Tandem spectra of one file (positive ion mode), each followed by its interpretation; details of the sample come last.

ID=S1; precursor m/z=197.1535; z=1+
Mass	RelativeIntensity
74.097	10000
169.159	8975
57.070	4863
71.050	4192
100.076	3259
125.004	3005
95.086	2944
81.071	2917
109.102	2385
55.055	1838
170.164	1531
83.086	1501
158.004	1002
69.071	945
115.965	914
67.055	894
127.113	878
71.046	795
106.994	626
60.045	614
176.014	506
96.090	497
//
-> The ion is C12H21O2+. Retention 4.7 min.
Ranked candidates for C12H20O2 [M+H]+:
- Isobornyl acetate, CC(=O)OC1CC2CCC1(C)C2(C)C: 16%
- fenchyl acetate, CC(=O)OC1C2(C)CCC(C2)C1(C)C: 8%
- not listed: 76%
Fragment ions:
- 169.159 C11H21O+ loss of CO
- 127.113 C8H15O+ loss of C4H6O
- 95.086 C7H11+ loss of C5H10O2
- 83.086 C6H11+ loss of C6H10O2
- 81.071 C6H9+ loss of C6H12O2
- 71.050 C4H7O+ loss of C8H14O
- 69.071 C5H9+ loss of C7H12O2
- 67.055 C5H7+ loss of C7H14O2
- 57.070 C4H9+ loss of C8H12O2
- 55.055 C4H7+ loss of C8H14O2

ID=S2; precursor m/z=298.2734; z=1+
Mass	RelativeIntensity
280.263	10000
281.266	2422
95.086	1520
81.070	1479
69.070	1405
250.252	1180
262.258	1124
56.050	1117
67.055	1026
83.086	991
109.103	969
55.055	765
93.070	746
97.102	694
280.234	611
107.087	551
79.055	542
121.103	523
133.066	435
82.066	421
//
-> Tentatively the lipid SPB 18:2;O2 (C18H35NO2, [M+H]+). Retention 4.8 min.
Fragment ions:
- 280.263 C18H34NO+ loss of H2O
- 250.252 C17H32N+ loss of CH4O2
- 97.102 C7H13+
- 95.086 C7H11+
- 93.070 C7H9+
- 83.086 C6H11+
- 82.066 C5H8N+
- 81.070 C6H9+
- 79.055 C6H7+
- 69.070 C5H9+
- 67.055 C5H7+
- 56.050 C3H6N+
- 55.055 C4H7+

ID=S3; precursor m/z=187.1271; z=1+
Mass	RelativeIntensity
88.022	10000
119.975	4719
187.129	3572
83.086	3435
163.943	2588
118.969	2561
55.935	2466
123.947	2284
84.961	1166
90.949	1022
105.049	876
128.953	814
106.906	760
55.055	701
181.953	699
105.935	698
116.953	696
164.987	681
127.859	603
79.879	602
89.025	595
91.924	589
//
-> Best ion formula, uncertain: C9H19N2S+. This spectrum alone may not be enough to confirm it. Retention 4.8 min.

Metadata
Sample origin: Mus musculus
MS platform: Q-Exactive
Preparation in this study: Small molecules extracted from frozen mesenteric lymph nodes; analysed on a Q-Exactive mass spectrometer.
Medium: high-fat diet
Treatment: room air control
Genotype: LDLR knockout
Material: mesenteric lymph node
Time: 6 weeks
Latitude and longitude as deposited: 32.84 N, 117.26 W
Data set: Mouse Mesenteric Lymph Node Metabolites
